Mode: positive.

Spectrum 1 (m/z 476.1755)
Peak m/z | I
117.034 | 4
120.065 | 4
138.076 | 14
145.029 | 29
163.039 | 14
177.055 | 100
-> Best ion formula, uncertain: C20H30NO12+. A better scan would help confirm this. Estimated probability 0.54. It comes off at 116 s.
Annotated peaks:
145.029 = C9H5O2+
163.039 = C9H7O3+
177.055 = C10H9O3+

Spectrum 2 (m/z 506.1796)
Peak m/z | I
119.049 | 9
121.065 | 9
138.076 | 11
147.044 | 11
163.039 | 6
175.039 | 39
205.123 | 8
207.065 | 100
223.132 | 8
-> Ranked ion formulas (unconfirmed): C26H29NNaO8+ (94% of fragment height). If right, neutral C26H29NO8, [M+Na]+. If C26H29NNaO8+: fragment formulas: 207.065 C11H11O4+, 205.123 C13H17O2+, 175.039 C10H7O3+, 163.039 C9H7O3+, 147.044 C9H7O2+, 138.076 C4H12NO4+, 121.065 C8H9O+, 119.049 C8H7O+. It comes off at 120 s.

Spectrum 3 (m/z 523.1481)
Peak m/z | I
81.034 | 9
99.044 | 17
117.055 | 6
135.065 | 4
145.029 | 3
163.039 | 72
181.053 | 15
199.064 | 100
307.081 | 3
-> Ranked ion formulas (unconfirmed): C23H28N2O10P+ (100% of fragment height). If right, neutral C23H27N2O10P, [M+H]+. If C23H28N2O10P+: main product ions: 163.039 C9H7O3+, 117.055 C5H9O3+, 99.044 C5H7O2+, 81.034 C5H5O+. It comes off at 110 s.

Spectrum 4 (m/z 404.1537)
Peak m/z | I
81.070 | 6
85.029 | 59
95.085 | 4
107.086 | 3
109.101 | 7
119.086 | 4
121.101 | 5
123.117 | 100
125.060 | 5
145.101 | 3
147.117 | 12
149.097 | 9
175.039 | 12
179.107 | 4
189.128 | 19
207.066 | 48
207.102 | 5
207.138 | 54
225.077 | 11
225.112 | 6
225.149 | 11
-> [M+NH4]+ of C17H22O10; a weak lead is Sinapic acid O-glucoside, COc1cc(C=CC(=O)O)cc(OC)c1OC1OC(CO)C(O)C(O)C1O or something close to it. Estimated probability 0.52. It comes off at 111 s.
Possible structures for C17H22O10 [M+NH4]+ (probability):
Sinapic acid O-glucoside, COc1cc(C=CC(=O)O)cc(OC)c1OC1OC(CO)C(O)C(O)C1O (0.25)
Sinapoylhexoside, COc1cc(C=CC(=O)OC2OC(CO)C(O)C(O)C2O)cc(OC)c1O (0.24)
other (0.51)
Annotated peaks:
81.070 = C6H9+
85.029 = C4H5O2+
109.101 = C8H13+
121.101 = C9H13+
123.117 = C9H15+
125.060 = C7H9O2+
147.117 = C11H15+
149.097 = C10H13O+
175.039 = C10H7O3+
189.128 = C13H17O+
207.066 = C11H11O4+
207.102 = C12H15O3+
207.138 = C13H19O2+
225.077 = C11H13O5+
225.112 = C12H17O4+
225.149 = C13H21O3+

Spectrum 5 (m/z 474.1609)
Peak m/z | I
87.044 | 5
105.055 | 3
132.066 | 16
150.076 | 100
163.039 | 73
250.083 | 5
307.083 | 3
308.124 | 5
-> Ion C20H28NO12+, likely [M+H]+ of C20H27NO12; structure open. Estimated probability 0.73. It comes off at 114 s.
Annotated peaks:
87.044 = C4H7O2+
132.066 = C5H10NO3+
150.076 = C5H12NO4+
163.039 = C9H7O3+

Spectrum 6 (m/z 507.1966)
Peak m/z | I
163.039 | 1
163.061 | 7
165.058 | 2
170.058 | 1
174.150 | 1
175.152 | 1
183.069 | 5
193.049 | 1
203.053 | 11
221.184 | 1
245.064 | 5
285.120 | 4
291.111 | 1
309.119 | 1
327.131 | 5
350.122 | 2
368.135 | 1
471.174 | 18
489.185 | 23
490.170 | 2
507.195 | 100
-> Ion C22H32N2NaO10+, likely [M+Na]+ of C22H32N2O10; structure open. Estimated probability 0.87. It comes off at 105 s.
Annotated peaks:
163.039 = C9H7O3+
163.061 = C6H11O5+
170.058 = C9H9NNaO+
174.150 = C9H20NO2+
183.069 = C12H9NO+•
193.049 = C10H9O4+
203.053 = C6H12NaO6+
245.064 = C8H14NaO7+
285.120 = C14H18N2NaO3+
309.119 = C12H21O9+
327.131 = C16H20N2NaO4+
350.122 = C15H21NNaO7+
368.135 = C17H22NO8+
489.185 = C22H30N2NaO9+
490.170 = C22H29NNaO10+
507.195 = precursor

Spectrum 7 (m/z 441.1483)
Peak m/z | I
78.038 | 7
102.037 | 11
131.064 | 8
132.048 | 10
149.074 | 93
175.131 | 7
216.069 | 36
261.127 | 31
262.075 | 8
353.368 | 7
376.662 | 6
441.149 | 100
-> Ranked ion formulas (unconfirmed): C23H25N2O5S+ (82% of fragment height). If right, neutral C23H24N2O5S, [M+H]+. If C23H25N2O5S+: main product ions: 262.075 C10H16NO5S+, 216.069 C9H14NO3S+, 149.074 C5H13N2OS+, 132.048 C5H10NOS+, 131.064 C5H11N2S+, 102.037 C4H8NS+, 78.038 C2H8NS+. It comes off at 92 s.

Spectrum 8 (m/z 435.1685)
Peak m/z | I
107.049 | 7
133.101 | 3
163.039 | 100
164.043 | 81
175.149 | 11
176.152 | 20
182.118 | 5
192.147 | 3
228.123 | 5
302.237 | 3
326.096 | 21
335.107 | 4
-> Small ions: 107.049 C7H7O+. Ranked ion formulas (unconfirmed): C22H28ClN2O5+ (96% of fragment height). It comes off at 114 s.

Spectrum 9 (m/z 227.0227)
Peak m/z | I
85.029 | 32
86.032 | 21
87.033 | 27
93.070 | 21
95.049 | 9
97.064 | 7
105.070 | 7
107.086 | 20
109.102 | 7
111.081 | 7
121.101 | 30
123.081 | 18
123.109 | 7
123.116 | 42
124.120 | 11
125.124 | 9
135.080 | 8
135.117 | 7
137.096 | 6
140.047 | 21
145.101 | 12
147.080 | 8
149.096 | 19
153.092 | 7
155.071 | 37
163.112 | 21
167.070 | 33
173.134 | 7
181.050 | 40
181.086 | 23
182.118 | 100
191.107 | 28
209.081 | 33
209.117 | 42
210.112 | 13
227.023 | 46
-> Small ions: 95.049 C6H7O+, 85.029 C4H5O2+. It comes off at 112 s.

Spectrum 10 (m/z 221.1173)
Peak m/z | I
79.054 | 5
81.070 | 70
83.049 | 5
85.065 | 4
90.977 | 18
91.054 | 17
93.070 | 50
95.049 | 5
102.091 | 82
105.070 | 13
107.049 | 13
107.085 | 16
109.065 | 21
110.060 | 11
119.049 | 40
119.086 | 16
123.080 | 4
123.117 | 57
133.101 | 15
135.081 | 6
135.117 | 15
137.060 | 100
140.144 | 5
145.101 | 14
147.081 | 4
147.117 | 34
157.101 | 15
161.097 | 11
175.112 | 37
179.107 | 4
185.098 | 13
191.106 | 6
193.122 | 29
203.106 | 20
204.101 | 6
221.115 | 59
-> Losses from the precursor: H2O to 203.106, CO to 193.122, CH2O2 to 175.112, C2H2O3 to 147.117. Small ions: 157.101 C12H13+, 147.117 C11H15+, 145.101 C11H13+, 135.117 C10H15+, 135.081 C9H11O+, 133.101 C10H13+, 123.117 C9H15+, 119.086 C9H11+, 109.065 C7H9O+, 107.085 C8H11+, 107.049 C7H7O+, 105.070 C8H9+, 102.091 C5H12NO+, 93.070 C7H9+, 91.054 C7H7+, 83.049 C5H7O+, 81.070 C6H9+. It comes off at 99 s.

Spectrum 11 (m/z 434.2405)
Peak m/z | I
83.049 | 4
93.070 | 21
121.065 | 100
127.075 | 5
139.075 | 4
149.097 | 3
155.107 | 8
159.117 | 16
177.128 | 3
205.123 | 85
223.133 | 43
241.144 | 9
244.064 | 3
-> Small ions: 159.117 C12H15+, 155.107 C9H15O2+, 121.065 C8H9O+, 93.070 C7H9+. Ranked ion formulas (unconfirmed): C20H36NO9+ (95% of fragment height). It comes off at 87 s.

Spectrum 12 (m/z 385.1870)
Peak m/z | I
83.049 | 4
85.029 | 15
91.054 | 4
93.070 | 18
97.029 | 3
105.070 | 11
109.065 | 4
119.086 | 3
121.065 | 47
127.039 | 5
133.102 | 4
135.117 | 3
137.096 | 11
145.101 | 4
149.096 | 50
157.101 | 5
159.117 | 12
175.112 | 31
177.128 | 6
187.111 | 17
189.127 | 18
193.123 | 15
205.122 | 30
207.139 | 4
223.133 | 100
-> Best ion formula, uncertain: C19H29O8+. Estimated probability 0.77. It comes off at 89 s.
Annotated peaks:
85.029 = C4H5O2+
93.070 = C7H9+
105.070 = C8H9+
121.065 = C8H9O+
127.039 = C6H7O3+
137.096 = C9H13O+
145.101 = C11H13+
149.096 = C10H13O+
157.101 = C12H13+
159.117 = C12H15+
175.112 = C12H15O+
177.128 = C12H17O+
187.111 = C13H15O+
189.127 = C13H17O+
193.123 = C12H17O2+
205.122 = C13H17O2+
223.133 = C13H19O3+

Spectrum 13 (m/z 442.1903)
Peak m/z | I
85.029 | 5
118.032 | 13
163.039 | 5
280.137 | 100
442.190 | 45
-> Losses from the precursor: C6H10O5 to 280.137. Ranked ion formulas (unconfirmed): C21H32NO7S+ (91% of fragment height). If C21H32NO7S+: main product ions: 280.137 C15H22NO2S+, 163.039 C9H7O3+, 85.029 C4H5O2+. It comes off at 117 s.

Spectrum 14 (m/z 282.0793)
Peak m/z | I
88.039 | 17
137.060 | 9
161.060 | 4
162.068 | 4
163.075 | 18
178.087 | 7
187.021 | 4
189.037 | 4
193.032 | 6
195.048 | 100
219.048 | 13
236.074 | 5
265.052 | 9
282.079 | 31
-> Best ion formula, uncertain: C13H16NO4S+. Estimated probability 0.74. It comes off at 97 s.
Annotated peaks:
88.039 = C3H6NO2+
137.060 = C8H9O2+
163.075 = C10H11O2+
178.087 = C10H12NO2+
193.032 = C10H9O2S+
195.048 = C10H11O2S+
219.048 = C12H11O2S+
236.074 = C12H14NO2S+
265.052 = C13H13O4S+
282.079 = precursor

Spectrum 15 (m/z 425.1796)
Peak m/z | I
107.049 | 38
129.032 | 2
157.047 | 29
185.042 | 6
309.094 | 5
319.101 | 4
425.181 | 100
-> Small ions: 107.049 C7H7O+. Ranked ion formulas (unconfirmed): C19H30NaO9+ (97% of fragment height). It comes off at 94 s.

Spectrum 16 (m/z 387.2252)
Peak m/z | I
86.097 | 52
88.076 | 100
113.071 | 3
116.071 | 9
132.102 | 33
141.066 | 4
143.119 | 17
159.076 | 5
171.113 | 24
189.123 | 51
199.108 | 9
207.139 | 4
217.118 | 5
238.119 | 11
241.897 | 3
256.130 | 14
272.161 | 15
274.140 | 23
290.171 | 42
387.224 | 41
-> Best ion formula, uncertain: C17H31N4O6+. Estimated probability 0.61. It comes off at 85 s.
Possible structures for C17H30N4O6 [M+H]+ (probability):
CCC(C)C(NC(=O)CNC(=O)C(NC(=O)C1CCCN1)C(C)O)C(=O)O (in silico) (0.06)
CC(C)CC(NC(=O)CNC(=O)C(NC(=O)C1CCCN1)C(C)O)C(=O)O (in silico) (0.05)
other (0.89)
Annotated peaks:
86.097 = C5H12N+
88.076 = C4H10NO+
116.071 = C5H10NO2+
132.102 = C6H14NO2+
141.066 = C6H9N2O2+
143.119 = C7H15N2O+
159.076 = C6H11N2O3+
171.113 = C8H15N2O2+
189.123 = C8H17N2O3+
199.108 = C9H15N2O3+
217.118 = C9H17N2O4+
238.119 = C11H16N3O3+
256.130 = C11H18N3O4+
272.161 = C12H22N3O4+
274.140 = C11H20N3O5+
290.171 = C12H24N3O5+
387.224 = precursor

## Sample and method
Organism: Cucumis melo
Mass spectrometer: Q Exactive
Sample metadata: material: leaf 3; treatment: Pseudomonas 1606 and 3610 together
Study: bacterized plants
Repository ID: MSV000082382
